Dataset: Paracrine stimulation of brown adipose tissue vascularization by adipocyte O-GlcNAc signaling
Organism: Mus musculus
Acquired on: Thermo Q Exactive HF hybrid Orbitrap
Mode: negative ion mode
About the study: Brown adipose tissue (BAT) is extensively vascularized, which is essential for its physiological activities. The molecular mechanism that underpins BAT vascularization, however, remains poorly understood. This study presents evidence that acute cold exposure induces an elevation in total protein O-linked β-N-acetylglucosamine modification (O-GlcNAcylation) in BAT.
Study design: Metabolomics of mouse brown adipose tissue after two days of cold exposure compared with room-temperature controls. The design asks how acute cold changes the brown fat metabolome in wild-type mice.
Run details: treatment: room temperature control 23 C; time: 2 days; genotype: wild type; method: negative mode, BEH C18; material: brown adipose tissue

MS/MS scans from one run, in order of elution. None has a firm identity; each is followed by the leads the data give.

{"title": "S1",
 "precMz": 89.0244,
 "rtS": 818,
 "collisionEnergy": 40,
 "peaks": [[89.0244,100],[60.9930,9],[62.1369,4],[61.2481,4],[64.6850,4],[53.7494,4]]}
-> Composition C3H5O3-; not identified further. A better scan would help confirm this.

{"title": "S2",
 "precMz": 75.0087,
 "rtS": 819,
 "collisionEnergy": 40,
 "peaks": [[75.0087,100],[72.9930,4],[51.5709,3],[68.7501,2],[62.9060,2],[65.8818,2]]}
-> Likely formula C2H4O3 ([M-H]-, ion C2H3O3-).

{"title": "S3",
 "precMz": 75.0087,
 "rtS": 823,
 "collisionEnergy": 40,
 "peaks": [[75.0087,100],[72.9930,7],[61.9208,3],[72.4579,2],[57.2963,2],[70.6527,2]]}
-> Composition C2H3O3-; not identified further. A better scan would help confirm this.

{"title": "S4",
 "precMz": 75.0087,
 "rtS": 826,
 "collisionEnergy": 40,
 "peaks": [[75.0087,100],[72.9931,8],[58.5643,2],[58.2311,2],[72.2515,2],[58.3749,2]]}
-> Composition C2H3O3-; not identified further. A better scan would help confirm this.

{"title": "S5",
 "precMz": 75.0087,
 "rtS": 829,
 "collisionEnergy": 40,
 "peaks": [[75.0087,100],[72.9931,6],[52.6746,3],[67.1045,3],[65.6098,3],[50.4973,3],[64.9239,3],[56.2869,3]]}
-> Composition C2H3O3-; not identified further. A better scan would help confirm this.

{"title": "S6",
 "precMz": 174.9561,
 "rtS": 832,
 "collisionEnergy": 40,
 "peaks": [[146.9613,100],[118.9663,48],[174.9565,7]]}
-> Likely inorganic or metal-containing ion. A better scan would help confirm this.

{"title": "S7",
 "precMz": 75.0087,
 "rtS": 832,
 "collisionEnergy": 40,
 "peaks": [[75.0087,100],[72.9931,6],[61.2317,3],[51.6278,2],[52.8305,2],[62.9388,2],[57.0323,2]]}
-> Likely formula C2H4O3 ([M-H]-, ion C2H3O3-).

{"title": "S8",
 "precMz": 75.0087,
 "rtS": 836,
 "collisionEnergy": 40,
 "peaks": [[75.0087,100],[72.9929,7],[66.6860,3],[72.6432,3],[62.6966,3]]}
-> Composition C2H3O3-; not identified further. A better scan would help confirm this.

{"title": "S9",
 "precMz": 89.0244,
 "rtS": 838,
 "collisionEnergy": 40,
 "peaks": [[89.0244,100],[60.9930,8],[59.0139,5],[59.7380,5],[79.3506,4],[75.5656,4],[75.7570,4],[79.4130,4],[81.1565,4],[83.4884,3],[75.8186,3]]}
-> Likely formula C3H6O3 ([M-H]-, ion C3H5O3-).

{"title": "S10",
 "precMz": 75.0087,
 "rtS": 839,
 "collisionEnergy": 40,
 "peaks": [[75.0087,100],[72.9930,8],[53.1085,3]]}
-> Composition C2H3O3-; not identified further. A better scan would help confirm this.

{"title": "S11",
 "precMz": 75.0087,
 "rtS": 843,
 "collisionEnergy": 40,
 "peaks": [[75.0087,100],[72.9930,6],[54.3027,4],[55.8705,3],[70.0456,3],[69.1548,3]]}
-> Composition C2H3O3-; not identified further. A better scan would help confirm this.

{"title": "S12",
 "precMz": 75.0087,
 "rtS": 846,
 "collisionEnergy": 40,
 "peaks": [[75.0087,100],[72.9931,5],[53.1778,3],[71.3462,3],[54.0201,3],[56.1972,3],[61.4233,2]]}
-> Composition C2H3O3-; not identified further. A better scan would help confirm this.

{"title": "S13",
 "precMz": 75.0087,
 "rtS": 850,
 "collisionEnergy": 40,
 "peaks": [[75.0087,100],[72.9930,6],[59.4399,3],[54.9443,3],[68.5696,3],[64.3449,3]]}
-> Composition C2H3O3-; not identified further. A better scan would help confirm this.

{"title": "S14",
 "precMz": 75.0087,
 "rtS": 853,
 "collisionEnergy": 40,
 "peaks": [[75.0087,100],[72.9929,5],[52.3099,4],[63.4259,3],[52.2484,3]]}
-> Composition C2H3O3-; not identified further. A better scan would help confirm this.

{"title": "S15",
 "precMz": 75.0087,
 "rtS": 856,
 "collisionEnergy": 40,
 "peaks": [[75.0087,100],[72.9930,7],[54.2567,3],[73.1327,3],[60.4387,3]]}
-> Composition C2H3O3-; not identified further. A better scan would help confirm this.
